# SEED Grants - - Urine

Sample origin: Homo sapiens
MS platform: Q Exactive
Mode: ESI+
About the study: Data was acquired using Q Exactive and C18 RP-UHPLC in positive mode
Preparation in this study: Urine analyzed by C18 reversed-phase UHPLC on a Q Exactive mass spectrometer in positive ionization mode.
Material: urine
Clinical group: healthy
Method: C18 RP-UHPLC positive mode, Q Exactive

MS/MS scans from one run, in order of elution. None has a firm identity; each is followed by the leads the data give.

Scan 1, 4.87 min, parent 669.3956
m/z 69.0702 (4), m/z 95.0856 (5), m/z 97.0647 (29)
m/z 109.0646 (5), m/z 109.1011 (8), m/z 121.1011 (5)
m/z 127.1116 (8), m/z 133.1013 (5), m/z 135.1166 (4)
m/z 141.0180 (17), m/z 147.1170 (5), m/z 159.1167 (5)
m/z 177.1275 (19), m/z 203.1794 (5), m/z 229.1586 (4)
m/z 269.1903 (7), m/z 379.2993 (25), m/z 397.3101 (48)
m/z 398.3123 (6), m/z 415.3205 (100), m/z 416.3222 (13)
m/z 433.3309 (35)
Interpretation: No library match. Tentative formulas, best first: C34H57N2O11+ 0.28. By mass alone: 133.1013 C10H13+, 127.1116 C8H15O+, 109.1011 C8H13+, 97.0647 C6H9O+, 95.0856 C7H11+.

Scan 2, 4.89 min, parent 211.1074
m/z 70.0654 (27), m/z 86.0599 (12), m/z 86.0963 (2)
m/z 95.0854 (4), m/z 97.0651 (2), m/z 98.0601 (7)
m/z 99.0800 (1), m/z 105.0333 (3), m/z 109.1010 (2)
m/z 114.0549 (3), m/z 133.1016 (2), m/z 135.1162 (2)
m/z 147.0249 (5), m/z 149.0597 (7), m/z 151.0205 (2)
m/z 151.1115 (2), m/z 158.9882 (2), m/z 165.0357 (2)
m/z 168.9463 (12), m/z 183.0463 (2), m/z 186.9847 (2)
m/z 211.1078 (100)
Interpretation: [M+H]+ of C10H14N2O3; a weak lead is Cyclic-Pro-hyp, O=C1C2CC(O)CN2C(=O)C2CCCN12 or something close to it. Likely class: Carboxylic acids and derivatives.
Peaks:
  70.0654: C4H8N+
  86.0599: C4H8NO+
  86.0963: C5H12N+
  95.0854: C7H11+
  97.0651: C6H9O+
  98.0601: C5H8NO+
  99.0800: C6H11O+
  105.0333: C7H5O+
  109.1010: C8H13+
  114.0549: C5H8NO2+ (loss of C5H7NO)
  149.0597: C9H9O2+ (loss of CH6N2O)
  211.1078: precursor
Ranked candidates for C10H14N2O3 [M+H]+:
  Cyclic-Pro-hyp, O=C1C2CC(O)CN2C(=O)C2CCCN12: 0.29
  something else: 0.71

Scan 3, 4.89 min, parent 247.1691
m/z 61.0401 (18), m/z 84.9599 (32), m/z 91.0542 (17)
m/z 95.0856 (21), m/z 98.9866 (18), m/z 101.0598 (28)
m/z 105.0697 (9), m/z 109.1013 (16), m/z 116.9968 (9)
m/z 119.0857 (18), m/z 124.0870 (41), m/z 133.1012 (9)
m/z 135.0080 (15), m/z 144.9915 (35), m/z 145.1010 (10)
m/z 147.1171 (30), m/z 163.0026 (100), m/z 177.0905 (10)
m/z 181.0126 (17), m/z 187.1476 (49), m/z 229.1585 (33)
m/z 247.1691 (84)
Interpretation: The ion is C16H23O2+. A better scan would help confirm this.

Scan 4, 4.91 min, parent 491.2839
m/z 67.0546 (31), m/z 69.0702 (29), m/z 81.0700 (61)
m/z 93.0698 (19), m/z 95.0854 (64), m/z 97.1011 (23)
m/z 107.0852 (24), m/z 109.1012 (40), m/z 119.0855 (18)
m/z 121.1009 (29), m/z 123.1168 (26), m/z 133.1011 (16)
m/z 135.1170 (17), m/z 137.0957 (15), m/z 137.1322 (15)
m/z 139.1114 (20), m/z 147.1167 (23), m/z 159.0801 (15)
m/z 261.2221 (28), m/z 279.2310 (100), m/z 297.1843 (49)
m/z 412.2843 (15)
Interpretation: Ion C24H43O10+, likely [M+H]+ of C24H42O10; structure open. Likely class: Fatty Acyls.
Peaks:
  67.0546: C5H7+
  69.0702: C5H9+
  81.0700: C6H9+
  93.0698: C7H9+
  95.0854: C7H11+
  97.1011: C7H13+
  107.0852: C8H11+
  109.1012: C8H13+
  119.0855: C9H11+
  121.1009: C9H13+
  123.1168: C9H15+
  133.1011: C10H13+
  135.1170: C10H15+
  137.0957: C9H13O+
  137.1322: C10H17+
  139.1114: C9H15O+
  147.1167: C11H15+
  159.0801: C11H11O+
  261.2221: C18H29O+
  279.2310: C18H31O2+
Ranked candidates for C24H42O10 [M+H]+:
  9-Hydroxy-10-O-glucuronoside-12Z-octadecenoate, CCCCCC=CCC(OC1OC(C(=O)O)C(O)C(O)C1O)C(O)CCCCCCCC(=O)O: 0.10
  12-Hydroxy-13-O-glucuronoside-octadec-9Z-enoate, CCCCCC(O)C(CC=CCCCCCCCC(=O)O)OC1OC(C(=O)O)C(O)C(O)C1O: 0.08
  12-O-Glucuronoside-13-hydroxyoctadec-9Z-enoate, CCCCCC(OC1OC(C(=O)O)C(O)C(O)C1O)C(O)CC=CCCCCCCCC(=O)O: 0.08
  something else: 0.74

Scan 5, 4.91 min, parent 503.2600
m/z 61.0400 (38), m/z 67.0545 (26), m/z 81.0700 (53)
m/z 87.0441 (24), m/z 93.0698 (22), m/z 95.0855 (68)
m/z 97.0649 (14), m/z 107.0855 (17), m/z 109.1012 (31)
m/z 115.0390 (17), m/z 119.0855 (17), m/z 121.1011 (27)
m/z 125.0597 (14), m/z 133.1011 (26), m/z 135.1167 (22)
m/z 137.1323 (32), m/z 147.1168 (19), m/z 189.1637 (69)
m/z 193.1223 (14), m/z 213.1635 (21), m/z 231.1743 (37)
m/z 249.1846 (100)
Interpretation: Ion C26H40NaO8+, likely [M+Na]+ of C26H40O8; structure open. A better scan would help confirm this.
Peaks:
  67.0545: C5H7+
  81.0700: C6H9+
  87.0441: C4H7O2+
  93.0698: C7H9+
  95.0855: C7H11+
  97.0649: C6H9O+
  107.0855: C8H11+
  109.1012: C8H13+
  115.0390: C5H7O3+
  119.0855: C9H11+
  121.1011: C9H13+
  125.0597: C7H9O2+
  133.1011: C10H13+
  135.1167: C10H15+
  137.1323: C10H17+
  147.1168: C11H15+
  189.1637: C14H21+
  193.1223: C12H17O2+
  213.1635: C16H21+
  231.1743: C16H23O+
  249.1846: C16H25O2+

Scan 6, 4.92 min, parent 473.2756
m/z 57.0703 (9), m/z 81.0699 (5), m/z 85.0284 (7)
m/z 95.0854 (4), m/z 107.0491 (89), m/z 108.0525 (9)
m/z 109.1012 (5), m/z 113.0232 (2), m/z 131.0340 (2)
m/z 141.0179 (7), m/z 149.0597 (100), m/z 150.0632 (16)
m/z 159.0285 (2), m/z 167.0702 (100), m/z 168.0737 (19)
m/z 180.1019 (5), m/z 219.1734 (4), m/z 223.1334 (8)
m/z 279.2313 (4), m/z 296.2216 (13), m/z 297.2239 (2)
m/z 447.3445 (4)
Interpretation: Best ion formula, uncertain: C24H41O9+. This ion alone may not settle the call.
Peaks:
  57.0703: C4H9+
  81.0699: C6H9+
  85.0284: C4H5O2+
  95.0854: C7H11+
  107.0491: C7H7O+
  109.1012: C8H13+
  141.0179: C6H5O4+
  149.0597: C9H9O2+
  167.0702: C9H11O3+
  223.1334: C13H19O3+
  279.2313: C18H31O2+

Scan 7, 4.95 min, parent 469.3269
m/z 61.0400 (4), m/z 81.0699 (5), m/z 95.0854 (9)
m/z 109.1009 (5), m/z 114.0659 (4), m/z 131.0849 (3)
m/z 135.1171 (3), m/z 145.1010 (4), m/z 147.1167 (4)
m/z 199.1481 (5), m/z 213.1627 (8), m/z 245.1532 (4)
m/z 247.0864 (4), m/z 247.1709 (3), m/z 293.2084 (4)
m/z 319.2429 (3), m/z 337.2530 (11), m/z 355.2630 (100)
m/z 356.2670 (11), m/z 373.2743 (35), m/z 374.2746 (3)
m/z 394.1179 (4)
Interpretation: Ion C25H45N2O6+, likely [M+NH4]+ of C25H41NO6; structure open.
Peaks:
  81.0699: C6H9+
  95.0854: C7H11+
  109.1009: C8H13+
  145.1010: C11H13+
  199.1481: C15H19+
  213.1627: C16H21+
  245.1532: C16H21O2+
  337.2530: C24H33O+
  355.2630: C24H35O2+
  373.2743: C24H37O3+ (loss of CH8N2O3)
Ranked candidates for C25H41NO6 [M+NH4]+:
  CC(CCC(=O)O)C1CCC2C3C(O)CC4CC(OC(N)=O)CCC4(C)C3CC(O)C12C (in silico): 0.22
  something else: 0.78

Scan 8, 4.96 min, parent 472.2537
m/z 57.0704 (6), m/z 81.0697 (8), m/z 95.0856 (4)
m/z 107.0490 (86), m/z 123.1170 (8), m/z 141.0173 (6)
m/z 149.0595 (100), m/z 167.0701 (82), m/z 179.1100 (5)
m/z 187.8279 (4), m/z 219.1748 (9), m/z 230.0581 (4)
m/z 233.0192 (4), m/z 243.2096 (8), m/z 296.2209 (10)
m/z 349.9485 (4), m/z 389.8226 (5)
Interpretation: Ion C23H38NO9+, likely [M+NH4]+ of C23H34O9; structure open.
Peaks:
  57.0704: C4H9+
  81.0697: C6H9+
  95.0856: C7H11+
  107.0490: C7H7O+
  123.1170: C9H15+
  141.0173: C6H5O4+
  149.0595: C9H9O2+
  167.0701: C9H11O3+
  219.1748: C15H23O+
  296.2209: C17H30NO3+
Ranked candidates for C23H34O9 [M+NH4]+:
  CC(C)(C)c1cc(CCC(=O)OC2OC(C(=O)O)C(O)C(O)C2O)cc(C(C)(C)C)c1O (in silico): 0.19
  something else: 0.81

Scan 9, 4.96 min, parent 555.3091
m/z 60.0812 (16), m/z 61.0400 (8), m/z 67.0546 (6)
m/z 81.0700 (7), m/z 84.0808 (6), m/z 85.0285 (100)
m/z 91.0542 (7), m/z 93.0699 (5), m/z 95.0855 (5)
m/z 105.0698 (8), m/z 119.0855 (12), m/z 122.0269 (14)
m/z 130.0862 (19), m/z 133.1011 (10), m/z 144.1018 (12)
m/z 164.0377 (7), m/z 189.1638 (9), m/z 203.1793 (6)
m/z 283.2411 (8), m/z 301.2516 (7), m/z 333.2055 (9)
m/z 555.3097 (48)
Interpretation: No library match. Tentative formulas, best first: C28H47N2O7S+ 0.58. Under C28H47N2O7S+: peaks explained: 333.2055 C20H29O4+, 301.2516 C21H33O+, 283.2411 C21H31+, 203.1793 C15H23+, 189.1638 C14H21+, 164.0377 C5H10NO3S+, 144.1018 C7H14NO2+, 133.1011 C10H13+, 130.0862 C6H12NO2+, 122.0269 C3H8NO2S+, 119.0855 C9H11+, 105.0698 C8H9+, 95.0855 C7H11+, 93.0699 C7H9+, 91.0542 C7H7+, 85.0285 C4H5O2+, 84.0808 C5H10N+, 81.0700 C6H9+, 67.0546 C5H7+, 60.0812 C3H10N+.

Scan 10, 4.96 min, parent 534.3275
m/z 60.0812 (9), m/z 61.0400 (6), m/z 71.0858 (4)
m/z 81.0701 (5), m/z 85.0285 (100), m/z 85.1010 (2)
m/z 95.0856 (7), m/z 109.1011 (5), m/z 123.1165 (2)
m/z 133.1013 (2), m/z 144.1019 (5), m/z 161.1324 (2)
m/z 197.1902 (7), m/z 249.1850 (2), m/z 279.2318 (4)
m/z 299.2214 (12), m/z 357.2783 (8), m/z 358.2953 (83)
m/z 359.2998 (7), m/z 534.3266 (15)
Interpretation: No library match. Tentative formulas, best first: C26H48NO10+ 0.80. Under C26H48NO10+: main product ions: 358.2953 C20H40NO4+, 357.2783 C24H37O2+, 299.2214 C17H31O4+, 279.2318 C18H31O2+, 197.1902 C13H25O+, 109.1011 C8H13+, 95.0856 C7H11+, 85.0285 C4H5O2+, 81.0701 C6H9+. Losses from the precursor: C6H8O6 to 358.2953.

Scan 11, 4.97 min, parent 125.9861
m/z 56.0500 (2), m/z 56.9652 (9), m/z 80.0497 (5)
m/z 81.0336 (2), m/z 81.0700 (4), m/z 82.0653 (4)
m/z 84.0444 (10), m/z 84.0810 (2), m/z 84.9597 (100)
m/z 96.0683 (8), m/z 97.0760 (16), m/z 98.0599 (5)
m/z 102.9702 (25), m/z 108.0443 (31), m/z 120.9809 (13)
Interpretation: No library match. No formula scored well.

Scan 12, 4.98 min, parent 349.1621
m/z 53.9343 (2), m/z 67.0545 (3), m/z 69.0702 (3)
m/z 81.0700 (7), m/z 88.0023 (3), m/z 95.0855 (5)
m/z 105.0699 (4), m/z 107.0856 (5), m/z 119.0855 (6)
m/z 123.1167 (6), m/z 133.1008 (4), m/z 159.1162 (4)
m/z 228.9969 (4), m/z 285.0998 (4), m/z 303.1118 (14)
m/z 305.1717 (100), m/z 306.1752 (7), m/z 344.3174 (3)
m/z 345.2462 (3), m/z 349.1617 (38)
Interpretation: Best ion formula, uncertain: C17H26NaO6+.
Peaks:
  81.0700: C6H9+
  95.0855: C7H11+
  105.0699: C8H9+
  107.0856: C8H11+
  119.0855: C9H11+
  123.1167: C9H15+
  133.1008: C10H13+
  159.1162: C12H15+
  305.1717: C16H26NaO4+ (loss of CO2)
  349.1617: precursor

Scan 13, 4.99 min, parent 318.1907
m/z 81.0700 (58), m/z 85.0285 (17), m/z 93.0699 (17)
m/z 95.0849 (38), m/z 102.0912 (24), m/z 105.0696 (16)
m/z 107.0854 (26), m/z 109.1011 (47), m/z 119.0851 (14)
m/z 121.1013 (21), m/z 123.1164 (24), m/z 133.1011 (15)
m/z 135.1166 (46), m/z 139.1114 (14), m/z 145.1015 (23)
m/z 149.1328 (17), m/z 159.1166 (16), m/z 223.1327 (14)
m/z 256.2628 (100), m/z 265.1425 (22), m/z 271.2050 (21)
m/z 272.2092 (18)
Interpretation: Best ion formula, uncertain: C15H28NO6+.
Peaks:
  81.0700: C6H9+
  85.0285: C4H5O2+
  93.0699: C7H9+
  95.0849: C7H11+
  102.0912: C5H12NO+
  105.0696: C8H9+
  107.0854: C8H11+
  109.1011: C8H13+
  119.0851: C9H11+
  121.1013: C9H13+
  123.1164: C9H15+
  133.1011: C10H13+
  135.1166: C10H15+
  139.1114: C9H15O+
  145.1015: C11H13+
  149.1328: C11H17+
  159.1166: C12H15+
  223.1327: C13H19O3+ (loss of C2H9NO3)
  265.1425: C15H21O4+ (loss of 2 H2O + NH3)

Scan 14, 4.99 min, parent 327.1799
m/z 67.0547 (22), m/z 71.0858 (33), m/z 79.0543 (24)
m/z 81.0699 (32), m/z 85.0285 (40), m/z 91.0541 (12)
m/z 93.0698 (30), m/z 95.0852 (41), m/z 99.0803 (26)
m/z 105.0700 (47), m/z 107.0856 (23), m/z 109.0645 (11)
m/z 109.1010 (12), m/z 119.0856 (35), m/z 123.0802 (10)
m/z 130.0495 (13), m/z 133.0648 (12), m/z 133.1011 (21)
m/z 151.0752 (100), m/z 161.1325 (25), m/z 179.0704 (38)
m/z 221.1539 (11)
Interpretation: Ion C17H27O6+, likely [M+H]+ of C17H26O6; structure open.
Peaks:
  67.0547: C5H7+
  71.0858: C5H11+
  79.0543: C6H7+
  81.0699: C6H9+
  85.0285: C4H5O2+
  91.0541: C7H7+
  93.0698: C7H9+
  95.0852: C7H11+
  99.0803: C6H11O+
  105.0700: C8H9+
  107.0856: C8H11+
  109.0645: C7H9O+
  109.1010: C8H13+
  119.0856: C9H11+
  123.0802: C8H11O+
  133.0648: C9H9O+
  133.1011: C10H13+
  151.0752: C9H11O2+
  161.1325: C12H17+
  179.0704: C10H11O3+
  221.1539: C14H21O2+

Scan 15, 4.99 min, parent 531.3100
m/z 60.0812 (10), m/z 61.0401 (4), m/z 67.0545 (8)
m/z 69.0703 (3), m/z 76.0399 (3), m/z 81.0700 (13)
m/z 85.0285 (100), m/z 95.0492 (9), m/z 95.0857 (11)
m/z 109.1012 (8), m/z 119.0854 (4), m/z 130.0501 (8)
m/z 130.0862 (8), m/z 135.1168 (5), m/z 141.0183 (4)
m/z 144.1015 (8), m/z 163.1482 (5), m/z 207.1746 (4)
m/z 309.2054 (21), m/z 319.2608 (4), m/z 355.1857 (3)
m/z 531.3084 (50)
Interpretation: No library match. Tentative formulas, best first: C26H47N2O7S+ 0.54. Under C26H47N2O7S+: main product ions: 309.2054 C18H29O4+, 163.1482 C12H19+, 144.1015 C7H14NO2+, 141.0183 C6H5O4+, 135.1168 C10H15+, 130.0862 C6H12NO2+, 130.0501 C5H8NO3+, 109.1012 C8H13+, 95.0857 C7H11+, 95.0492 C6H7O+, 85.0285 C4H5O2+, 81.0700 C6H9+, 67.0545 C5H7+, 60.0812 C3H10N+.

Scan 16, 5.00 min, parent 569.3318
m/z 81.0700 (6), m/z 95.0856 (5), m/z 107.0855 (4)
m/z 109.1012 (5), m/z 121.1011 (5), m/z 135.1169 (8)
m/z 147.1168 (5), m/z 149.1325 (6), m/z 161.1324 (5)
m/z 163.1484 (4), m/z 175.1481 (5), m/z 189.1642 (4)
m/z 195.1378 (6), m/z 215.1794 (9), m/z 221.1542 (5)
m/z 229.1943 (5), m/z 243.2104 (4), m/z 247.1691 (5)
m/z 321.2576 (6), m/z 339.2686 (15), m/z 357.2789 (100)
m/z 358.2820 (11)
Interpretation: [M+H]+ of C30H48O10; probably CC(CCC(=O)O)C1CCC2C3C(O)CC4CC(OC5OC(C(=O)O)C(O)C(O)C5O)CCC4(C)C3CCC12C or a near isomer. Likely class: Steroids and steroid derivatives.
Peaks:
  81.0700: C6H9+
  95.0856: C7H11+
  107.0855: C8H11+
  109.1012: C8H13+
  121.1011: C9H13+
  135.1169: C10H15+
  147.1168: C11H15+
  149.1325: C11H17+
  161.1324: C12H17+
  163.1484: C12H19+
  175.1481: C13H19+
  195.1378: C12H19O2+
  215.1794: C16H23+
  221.1542: C14H21O2+
  229.1943: C17H25+
  243.2104: C18H27+
  247.1691: C16H23O2+
  339.2686: C24H35O+
  357.2789: C24H37O2+

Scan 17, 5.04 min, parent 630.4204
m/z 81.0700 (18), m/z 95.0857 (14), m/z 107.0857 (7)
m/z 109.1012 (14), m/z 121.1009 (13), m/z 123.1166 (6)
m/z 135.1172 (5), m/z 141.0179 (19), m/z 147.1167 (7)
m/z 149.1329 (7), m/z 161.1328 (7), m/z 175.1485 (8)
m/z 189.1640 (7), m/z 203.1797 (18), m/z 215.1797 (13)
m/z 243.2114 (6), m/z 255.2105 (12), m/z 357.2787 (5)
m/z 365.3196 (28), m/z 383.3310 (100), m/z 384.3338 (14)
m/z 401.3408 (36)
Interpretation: Ion C33H60NO10+, likely [M+NH4]+ of C33H56O10; structure open. Likely class: Steroids and steroid derivatives.
Peaks:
  81.0700: C6H9+
  95.0857: C7H11+
  107.0857: C8H11+
  109.1012: C8H13+
  121.1009: C9H13+
  123.1166: C9H15+
  135.1172: C10H15+
  141.0179: C6H5O4+
  147.1167: C11H15+
  149.1329: C11H17+
  161.1328: C12H17+
  175.1485: C13H19+
  189.1640: C14H21+
  203.1797: C15H23+
  215.1797: C16H23+
  243.2114: C18H27+
  255.2105: C19H27+
  401.3408: C27H45O2+

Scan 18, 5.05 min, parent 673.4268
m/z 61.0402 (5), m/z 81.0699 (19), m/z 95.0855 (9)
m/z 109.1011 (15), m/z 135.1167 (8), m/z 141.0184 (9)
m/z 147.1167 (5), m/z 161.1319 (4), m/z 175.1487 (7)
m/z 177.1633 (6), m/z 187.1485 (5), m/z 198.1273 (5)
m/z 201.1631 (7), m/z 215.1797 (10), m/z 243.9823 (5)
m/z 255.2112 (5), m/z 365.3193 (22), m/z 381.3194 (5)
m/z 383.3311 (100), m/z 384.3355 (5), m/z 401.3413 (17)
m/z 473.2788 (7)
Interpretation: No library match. No formula scored well. By mass alone: 147.1167 C11H15+, 141.0184 C6H5O4+, 135.1167 C10H15+, 109.1011 C8H13+, 95.0855 C7H11+, 81.0699 C6H9+.

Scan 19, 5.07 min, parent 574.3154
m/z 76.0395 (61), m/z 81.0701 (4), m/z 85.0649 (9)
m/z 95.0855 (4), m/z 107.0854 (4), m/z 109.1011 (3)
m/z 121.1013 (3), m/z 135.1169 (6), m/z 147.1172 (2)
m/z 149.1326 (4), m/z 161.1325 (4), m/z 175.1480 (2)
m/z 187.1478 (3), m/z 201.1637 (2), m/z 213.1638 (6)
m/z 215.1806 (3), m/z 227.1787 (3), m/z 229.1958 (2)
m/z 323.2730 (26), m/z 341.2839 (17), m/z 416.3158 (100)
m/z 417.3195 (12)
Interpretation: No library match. Tentative formulas, best first: C35H44NO6+ 0.62; C27H48N3O8S+ 0.10. Under C35H44NO6+: peaks explained: 341.2839 C24H37O+, 323.2730 C24H35+, 213.1638 C16H21+, 161.1325 C12H17+, 149.1326 C11H17+, 135.1169 C10H15+, 85.0649 C5H9O+, 76.0395 C2H6NO2+.

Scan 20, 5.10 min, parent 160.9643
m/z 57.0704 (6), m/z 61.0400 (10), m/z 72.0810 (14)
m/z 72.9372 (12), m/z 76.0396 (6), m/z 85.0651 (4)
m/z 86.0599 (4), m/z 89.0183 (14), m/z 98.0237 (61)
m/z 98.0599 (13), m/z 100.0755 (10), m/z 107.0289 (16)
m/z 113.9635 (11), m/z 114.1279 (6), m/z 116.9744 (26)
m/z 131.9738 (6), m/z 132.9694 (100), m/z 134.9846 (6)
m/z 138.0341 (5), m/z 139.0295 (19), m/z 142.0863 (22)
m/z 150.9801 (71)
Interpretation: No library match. No formula scored well. Losses from the precursor: CO to 132.9694, CO2 to 116.9744.

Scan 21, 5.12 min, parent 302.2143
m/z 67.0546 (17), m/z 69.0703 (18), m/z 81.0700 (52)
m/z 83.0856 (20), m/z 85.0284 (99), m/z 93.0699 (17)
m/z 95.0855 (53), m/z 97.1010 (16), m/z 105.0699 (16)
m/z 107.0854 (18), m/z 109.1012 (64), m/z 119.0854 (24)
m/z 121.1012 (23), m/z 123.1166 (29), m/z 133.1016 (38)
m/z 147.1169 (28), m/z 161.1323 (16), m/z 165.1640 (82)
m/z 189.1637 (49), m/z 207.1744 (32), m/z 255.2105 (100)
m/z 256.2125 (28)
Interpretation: Best ion formula, uncertain: C16H32NO2S+. A better scan would help confirm this.
Peaks:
  67.0546: C5H7+
  69.0703: C5H9+
  81.0700: C6H9+
  83.0856: C6H11+
  85.0284: C4H5O2+
  93.0699: C7H9+
  95.0855: C7H11+
  97.1010: C7H13+
  105.0699: C8H9+
  107.0854: C8H11+
  109.1012: C8H13+
  119.0854: C9H11+
  121.1012: C9H13+
  123.1166: C9H15+
  133.1016: C10H13+
  147.1169: C11H15+
  161.1323: C12H17+
  165.1640: C12H21+
  189.1637: C14H21+
  207.1744: C14H23O+ (loss of C2H9NOS)

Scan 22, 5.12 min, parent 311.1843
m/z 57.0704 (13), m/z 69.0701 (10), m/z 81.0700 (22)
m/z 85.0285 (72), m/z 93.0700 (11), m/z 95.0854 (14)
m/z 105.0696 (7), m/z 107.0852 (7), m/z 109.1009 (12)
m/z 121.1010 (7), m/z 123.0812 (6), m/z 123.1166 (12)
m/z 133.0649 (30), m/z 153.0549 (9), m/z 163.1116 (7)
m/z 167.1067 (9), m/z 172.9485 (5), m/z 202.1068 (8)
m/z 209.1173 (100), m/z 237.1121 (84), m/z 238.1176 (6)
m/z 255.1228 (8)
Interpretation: Ion C17H27O5+, likely [M+H]+ of C17H26O5; structure open. A better scan would help confirm this.
Peaks:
  57.0704: C4H9+
  69.0701: C5H9+
  81.0700: C6H9+
  85.0285: C4H5O2+
  93.0700: C7H9+
  95.0854: C7H11+
  105.0696: C8H9+
  107.0852: C8H11+
  109.1009: C8H13+
  121.1010: C9H13+
  123.0812: C8H11O+
  123.1166: C9H15+
  133.0649: C9H9O+
  153.0549: C8H9O3+
  163.1116: C11H15O+
  167.1067: C10H15O2+
  209.1173: C12H17O3+
  237.1121: C13H17O4+ (loss of C4H10O)
  255.1228: C13H19O5+ (loss of C4H8)
